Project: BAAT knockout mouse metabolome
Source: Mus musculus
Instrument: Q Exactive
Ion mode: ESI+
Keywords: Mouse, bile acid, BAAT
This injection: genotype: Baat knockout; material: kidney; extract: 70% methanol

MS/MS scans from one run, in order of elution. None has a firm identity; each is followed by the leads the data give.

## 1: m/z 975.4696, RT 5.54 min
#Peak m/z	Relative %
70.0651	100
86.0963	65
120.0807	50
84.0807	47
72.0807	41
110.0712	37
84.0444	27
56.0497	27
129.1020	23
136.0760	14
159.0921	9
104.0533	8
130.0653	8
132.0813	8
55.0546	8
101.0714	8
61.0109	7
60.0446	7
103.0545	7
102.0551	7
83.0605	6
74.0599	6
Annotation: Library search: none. Formula: undetermined. Low-mass fragments fit 159.0921 C10H11N2+, 136.0760 C8H10NO+, 130.0653 C9H8N+, 129.1020 C6H13N2O+, 120.0807 C8H10N+, 110.0712 C5H8N3+, 103.0545 C8H7+, 102.0551 C4H8NO2+, 101.0714 C4H9N2O+, 86.0963 C5H12N+, 84.0807 C5H10N+, 84.0444 C4H6NO+, 83.0605 C4H7N2+, 74.0599 C3H8NO+, 72.0807 C4H10N+, 70.0651 C4H8N+, 60.0446 C2H6NO+, 56.0497 C3H6N+, 55.0546 C4H7+. Often a marker: 120.0807 (phenylalanine immonium), 110.0712 (histidine immonium), 86.0963 (leucine or isoleucine immonium); isomers are possible.

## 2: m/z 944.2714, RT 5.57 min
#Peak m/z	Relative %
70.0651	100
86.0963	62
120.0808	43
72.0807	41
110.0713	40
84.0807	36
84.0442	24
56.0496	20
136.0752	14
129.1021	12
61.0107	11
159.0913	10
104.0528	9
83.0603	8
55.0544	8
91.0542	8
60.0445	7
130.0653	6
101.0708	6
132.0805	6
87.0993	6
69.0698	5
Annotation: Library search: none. Formula: undetermined. Low-mass fragments fit 159.0913 C10H11N2+, 136.0752 C8H10NO+, 132.0805 C9H10N+, 130.0653 C9H8N+, 129.1021 C6H13N2O+, 120.0808 C8H10N+, 110.0713 C5H8N3+, 101.0708 C4H9N2O+, 91.0542 C7H7+, 86.0963 C5H12N+, 84.0807 C5H10N+, 84.0442 C4H6NO+, 83.0603 C4H7N2+, 72.0807 C4H10N+, 70.0651 C4H8N+, 69.0698 C5H9+, 60.0445 C2H6NO+, 56.0496 C3H6N+, 55.0544 C4H7+. Often a marker: 120.0808 (phenylalanine immonium), 110.0713 (histidine immonium), 86.0963 (leucine or isoleucine immonium); isomers are possible.

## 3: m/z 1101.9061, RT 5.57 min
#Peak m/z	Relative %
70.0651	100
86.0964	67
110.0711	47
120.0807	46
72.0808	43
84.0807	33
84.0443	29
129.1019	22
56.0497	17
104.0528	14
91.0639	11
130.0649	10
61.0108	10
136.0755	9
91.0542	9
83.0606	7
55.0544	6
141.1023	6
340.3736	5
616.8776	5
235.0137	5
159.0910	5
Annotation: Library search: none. Formula: undetermined. Low-mass fragments fit 159.0910 C10H11N2+, 141.1023 C7H13N2O+, 136.0755 C8H10NO+, 130.0649 C9H8N+, 129.1019 C6H13N2O+, 120.0807 C8H10N+, 110.0711 C5H8N3+, 91.0542 C7H7+, 86.0964 C5H12N+, 84.0807 C5H10N+, 84.0443 C4H6NO+, 83.0606 C4H7N2+, 72.0808 C4H10N+, 70.0651 C4H8N+, 56.0497 C3H6N+, 55.0544 C4H7+. Often a marker: 120.0807 (phenylalanine immonium), 110.0711 (histidine immonium), 86.0964 (leucine or isoleucine immonium); isomers are possible.

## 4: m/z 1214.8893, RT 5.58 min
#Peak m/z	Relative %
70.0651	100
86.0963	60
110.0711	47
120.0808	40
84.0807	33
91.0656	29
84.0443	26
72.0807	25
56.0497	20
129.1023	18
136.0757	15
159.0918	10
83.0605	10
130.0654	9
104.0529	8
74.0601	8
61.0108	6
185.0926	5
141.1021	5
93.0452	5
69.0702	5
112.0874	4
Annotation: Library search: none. Formula: undetermined. Low-mass fragments fit 159.0918 C10H11N2+, 141.1021 C7H13N2O+, 136.0757 C8H10NO+, 130.0654 C9H8N+, 129.1023 C6H13N2O+, 120.0808 C8H10N+, 110.0711 C5H8N3+, 86.0963 C5H12N+, 84.0807 C5H10N+, 84.0443 C4H6NO+, 83.0605 C4H7N2+, 74.0601 C3H8NO+, 72.0807 C4H10N+, 70.0651 C4H8N+, 56.0497 C3H6N+. Often a marker: 136.0757 (tyrosine immonium), 120.0808 (phenylalanine immonium), 110.0711 (histidine immonium); isomers are possible.

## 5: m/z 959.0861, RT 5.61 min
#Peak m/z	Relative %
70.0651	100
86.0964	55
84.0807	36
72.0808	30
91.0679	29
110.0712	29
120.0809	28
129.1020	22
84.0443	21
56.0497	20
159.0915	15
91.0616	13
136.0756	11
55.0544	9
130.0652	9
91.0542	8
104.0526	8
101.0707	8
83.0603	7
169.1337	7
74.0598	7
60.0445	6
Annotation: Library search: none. Formula: undetermined. Low-mass fragments fit 169.1337 C9H17N2O+, 159.0915 C10H11N2+, 136.0756 C8H10NO+, 130.0652 C9H8N+, 129.1020 C6H13N2O+, 120.0809 C8H10N+, 110.0712 C5H8N3+, 101.0707 C4H9N2O+, 91.0542 C7H7+, 86.0964 C5H12N+, 84.0807 C5H10N+, 84.0443 C4H6NO+, 83.0603 C4H7N2+, 74.0598 C3H8NO+, 72.0808 C4H10N+, 70.0651 C4H8N+, 60.0445 C2H6NO+, 56.0497 C3H6N+, 55.0544 C4H7+. Often a marker: 159.0915 (tryptophan immonium), 120.0809 (phenylalanine immonium), 110.0712 (histidine immonium); isomers are possible.

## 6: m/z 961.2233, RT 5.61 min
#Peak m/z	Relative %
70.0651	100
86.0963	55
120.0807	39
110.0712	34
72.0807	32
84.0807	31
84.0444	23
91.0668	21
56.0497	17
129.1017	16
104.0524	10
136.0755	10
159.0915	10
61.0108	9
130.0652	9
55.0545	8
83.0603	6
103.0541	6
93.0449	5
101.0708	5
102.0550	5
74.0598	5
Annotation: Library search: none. Formula: undetermined. Low-mass fragments fit 159.0915 C10H11N2+, 136.0755 C8H10NO+, 130.0652 C9H8N+, 129.1017 C6H13N2O+, 120.0807 C8H10N+, 110.0712 C5H8N3+, 103.0541 C8H7+, 93.0449 C5H5N2+, 86.0963 C5H12N+, 84.0807 C5H10N+, 84.0444 C4H6NO+, 83.0603 C4H7N2+, 72.0807 C4H10N+, 70.0651 C4H8N+, 56.0497 C3H6N+, 55.0545 C4H7+. Often a marker: 120.0807 (phenylalanine immonium), 110.0712 (histidine immonium), 86.0963 (leucine or isoleucine immonium); isomers are possible.

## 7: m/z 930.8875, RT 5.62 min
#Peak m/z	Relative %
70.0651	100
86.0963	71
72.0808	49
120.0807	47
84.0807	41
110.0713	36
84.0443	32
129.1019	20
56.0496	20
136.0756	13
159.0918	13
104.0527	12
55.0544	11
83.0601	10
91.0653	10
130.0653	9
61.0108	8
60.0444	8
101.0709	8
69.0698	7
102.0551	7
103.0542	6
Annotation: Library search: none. Formula: undetermined. Low-mass fragments fit 159.0918 C10H11N2+, 136.0756 C8H10NO+, 130.0653 C9H8N+, 129.1019 C6H13N2O+, 120.0807 C8H10N+, 110.0713 C5H8N3+, 103.0542 C8H7+, 102.0551 C4H8NO2+, 101.0709 C4H9N2O+, 86.0963 C5H12N+, 84.0807 C5H10N+, 84.0443 C4H6NO+, 83.0601 C4H7N2+, 72.0808 C4H10N+, 70.0651 C4H8N+, 69.0698 C5H9+, 60.0444 C2H6NO+, 56.0496 C3H6N+, 55.0544 C4H7+. Often a marker: 120.0807 (phenylalanine immonium), 110.0713 (histidine immonium), 86.0963 (leucine or isoleucine immonium); isomers are possible.

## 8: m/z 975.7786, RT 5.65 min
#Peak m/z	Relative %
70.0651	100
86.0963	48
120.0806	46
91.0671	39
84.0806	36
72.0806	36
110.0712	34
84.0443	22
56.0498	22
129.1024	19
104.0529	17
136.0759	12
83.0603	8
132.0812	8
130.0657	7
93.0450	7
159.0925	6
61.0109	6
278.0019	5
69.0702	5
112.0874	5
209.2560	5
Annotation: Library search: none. Formula: undetermined. Low-mass fragments fit 136.0759 C8H10NO+, 132.0812 C9H10N+, 129.1024 C6H13N2O+, 120.0806 C8H10N+, 110.0712 C5H8N3+, 93.0450 C5H5N2+, 86.0963 C5H12N+, 84.0806 C5H10N+, 84.0443 C4H6NO+, 83.0603 C4H7N2+, 72.0806 C4H10N+, 70.0651 C4H8N+, 69.0702 C5H9+, 56.0498 C3H6N+. Often a marker: 120.0806 (phenylalanine immonium), 110.0712 (histidine immonium), 86.0963 (leucine or isoleucine immonium); isomers are possible.

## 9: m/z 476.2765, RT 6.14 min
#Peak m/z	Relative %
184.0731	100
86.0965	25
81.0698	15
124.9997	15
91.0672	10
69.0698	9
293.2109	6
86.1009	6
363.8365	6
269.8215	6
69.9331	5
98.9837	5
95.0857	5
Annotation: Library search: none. Tentative formulas, best first: C23H43NO7P+ 0.72. The first would be C23H42NO7P as [M+H]+. Assuming C23H43NO7P+: fragment formulas: 293.2109 C18H29O3+, 184.0731 C5H15NO4P+, 124.9997 C2H6O4P+, 98.9837 H4O4P+, 95.0857 C7H11+, 86.0965 C5H12N+, 81.0698 C6H9+, 69.0698 C5H9+.

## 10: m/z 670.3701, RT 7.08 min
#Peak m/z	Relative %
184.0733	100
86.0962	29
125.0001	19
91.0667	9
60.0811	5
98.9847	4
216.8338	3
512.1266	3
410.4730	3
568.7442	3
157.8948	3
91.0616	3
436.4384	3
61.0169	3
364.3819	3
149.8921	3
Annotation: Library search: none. Formula: undetermined. Low-mass fragments fit 86.0962 C5H12N+, 60.0811 C3H10N+.
